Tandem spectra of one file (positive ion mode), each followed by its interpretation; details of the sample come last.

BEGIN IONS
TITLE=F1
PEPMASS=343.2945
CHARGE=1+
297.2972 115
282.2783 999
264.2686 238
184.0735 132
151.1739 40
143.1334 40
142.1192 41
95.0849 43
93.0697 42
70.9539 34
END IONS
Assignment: Tentative composition C19H39N2O3+. Retention time: 928 s.
Fragment ions: 93.0697 = C7H9+; 95.0849 = C7H11+; 264.2686 = C18H34N+ (CH5NO3 lost); 282.2783 = C18H36NO+ (CH3NO2 lost)

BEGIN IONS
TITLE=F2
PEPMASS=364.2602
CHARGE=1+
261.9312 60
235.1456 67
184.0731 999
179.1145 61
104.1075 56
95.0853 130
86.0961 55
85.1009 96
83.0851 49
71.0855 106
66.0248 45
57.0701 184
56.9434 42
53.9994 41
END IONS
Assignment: Fragments with one fitting formula: 95.0853 C7H11+, 86.0961 C5H12N+, 85.1009 C6H13+, 71.0855 C5H11+, 57.0701 C4H9+. Tentative formulas, best first: C18H39NO4P+ (score 0.46, explains 75%). Retention time: 1083 s.

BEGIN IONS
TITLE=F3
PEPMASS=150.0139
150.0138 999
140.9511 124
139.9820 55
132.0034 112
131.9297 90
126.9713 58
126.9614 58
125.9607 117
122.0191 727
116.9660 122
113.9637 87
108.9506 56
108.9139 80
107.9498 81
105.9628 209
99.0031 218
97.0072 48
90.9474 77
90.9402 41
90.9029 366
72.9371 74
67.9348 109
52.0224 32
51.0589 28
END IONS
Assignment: Reads as inorganic or metal-containing ion. A better scan would help confirm this. Retention time: 1127 s.

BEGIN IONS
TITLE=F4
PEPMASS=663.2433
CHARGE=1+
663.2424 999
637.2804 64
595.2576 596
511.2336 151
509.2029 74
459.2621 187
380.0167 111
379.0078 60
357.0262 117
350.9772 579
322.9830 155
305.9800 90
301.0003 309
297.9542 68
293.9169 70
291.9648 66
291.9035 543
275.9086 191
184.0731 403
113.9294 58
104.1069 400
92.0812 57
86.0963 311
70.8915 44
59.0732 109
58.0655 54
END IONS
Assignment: Fragments with one fitting formula: 104.1069 C5H14NO+, 86.0963 C5H12N+, 58.0655 C3H8N+. Commonly read as 104.1069 (choline), though other structures fit. Retention time: 1085 s.

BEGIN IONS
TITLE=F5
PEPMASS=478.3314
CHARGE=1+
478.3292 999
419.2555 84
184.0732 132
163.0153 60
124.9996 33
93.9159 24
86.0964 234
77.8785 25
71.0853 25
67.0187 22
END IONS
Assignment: Fragments with one fitting formula: 86.0964 C5H12N+, 71.0853 C5H11+. Retention time: 1019 s.

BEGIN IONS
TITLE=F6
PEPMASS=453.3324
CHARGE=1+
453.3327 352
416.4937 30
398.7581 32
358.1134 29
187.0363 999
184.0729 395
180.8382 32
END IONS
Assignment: Tentative formulas, best first: C23H50O6P+ (score 0.17, explains 70%). Retention time: 988 s.

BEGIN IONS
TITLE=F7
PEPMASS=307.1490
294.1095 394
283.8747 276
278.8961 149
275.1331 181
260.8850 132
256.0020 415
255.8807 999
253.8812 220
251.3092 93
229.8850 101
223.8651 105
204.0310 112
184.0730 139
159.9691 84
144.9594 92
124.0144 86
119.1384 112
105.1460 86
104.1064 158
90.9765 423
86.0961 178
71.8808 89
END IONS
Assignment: Fragments with one fitting formula: 104.1064 C5H14NO+, 86.0961 C5H12N+. Commonly read as 104.1064 (choline), though other structures fit. Retention time: 1083 s.

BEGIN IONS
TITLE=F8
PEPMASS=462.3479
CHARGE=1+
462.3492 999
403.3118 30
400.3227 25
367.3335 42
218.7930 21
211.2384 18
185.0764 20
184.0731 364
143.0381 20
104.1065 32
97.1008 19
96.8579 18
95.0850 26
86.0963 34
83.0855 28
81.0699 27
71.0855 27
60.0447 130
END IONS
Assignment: Fragments with one fitting formula: 104.1065 C5H14NO+, 97.1008 C7H13+, 95.0850 C7H11+, 86.0963 C5H12N+, 83.0855 C6H11+, 81.0699 C6H9+, 71.0855 C5H11+, 60.0447 C2H6NO+. Retention time: 925 s.

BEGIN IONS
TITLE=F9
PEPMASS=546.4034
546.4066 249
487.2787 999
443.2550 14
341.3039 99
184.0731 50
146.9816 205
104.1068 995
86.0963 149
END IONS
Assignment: Fragments with one fitting formula: 104.1068 C5H14NO+, 86.0963 C5H12N+. Commonly read as 104.1068 (choline), though other structures fit. Retention time: 990 s.

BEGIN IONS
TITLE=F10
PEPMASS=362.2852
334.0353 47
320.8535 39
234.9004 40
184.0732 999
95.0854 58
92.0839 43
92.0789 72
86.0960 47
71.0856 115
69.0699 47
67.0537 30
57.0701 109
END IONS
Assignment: Fragments with one fitting formula: 95.0854 C7H11+, 71.0856 C5H11+, 57.0701 C4H9+. Retention time: 924 s.

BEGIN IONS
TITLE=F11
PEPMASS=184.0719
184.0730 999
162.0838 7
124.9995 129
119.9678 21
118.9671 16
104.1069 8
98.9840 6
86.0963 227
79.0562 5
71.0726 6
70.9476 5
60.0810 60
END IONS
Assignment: Precursor loses C3H9N to 124.9995, H3PO4 to 86.0963. Fragments with one fitting formula: 86.0963 C5H12N+, 60.0810 C3H10N+. Retention time: 1049 s.

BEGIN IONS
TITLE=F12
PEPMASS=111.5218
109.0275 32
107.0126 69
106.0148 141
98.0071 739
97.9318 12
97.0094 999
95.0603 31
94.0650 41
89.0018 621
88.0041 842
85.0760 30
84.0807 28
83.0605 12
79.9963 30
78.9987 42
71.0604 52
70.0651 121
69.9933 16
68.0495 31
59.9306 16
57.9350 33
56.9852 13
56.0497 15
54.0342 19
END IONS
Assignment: Unassigned. Retention time: 983 s.

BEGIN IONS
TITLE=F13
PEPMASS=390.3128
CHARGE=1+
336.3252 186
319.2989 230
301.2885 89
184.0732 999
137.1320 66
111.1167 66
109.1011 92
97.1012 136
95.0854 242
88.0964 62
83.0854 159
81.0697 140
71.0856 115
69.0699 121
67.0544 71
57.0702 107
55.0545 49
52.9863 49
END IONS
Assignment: Fragments with one fitting formula: 137.1320 C10H17+, 111.1167 C8H15+, 109.1011 C8H13+, 97.1012 C7H13+, 95.0854 C7H11+, 83.0854 C6H11+, 81.0697 C6H9+, 71.0856 C5H11+, 69.0699 C5H9+, 67.0544 C5H7+, 57.0702 C4H9+. Retention time: 938 s.

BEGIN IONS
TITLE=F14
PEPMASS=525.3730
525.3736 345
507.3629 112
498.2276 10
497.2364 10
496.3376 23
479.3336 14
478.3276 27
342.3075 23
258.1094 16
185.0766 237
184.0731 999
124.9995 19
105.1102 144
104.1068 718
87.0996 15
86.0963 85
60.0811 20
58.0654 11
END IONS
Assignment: Composition C26H55NO7P+; not identified further. Likely class: Glycerophospholipids. The selected precursor is its M+1 isotope peak. Retention time: 1083 s.

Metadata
Organism: Homo sapiens
Preparation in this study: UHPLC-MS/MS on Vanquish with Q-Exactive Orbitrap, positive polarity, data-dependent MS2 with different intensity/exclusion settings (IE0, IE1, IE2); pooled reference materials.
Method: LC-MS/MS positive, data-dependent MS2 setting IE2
Material: serum
Title: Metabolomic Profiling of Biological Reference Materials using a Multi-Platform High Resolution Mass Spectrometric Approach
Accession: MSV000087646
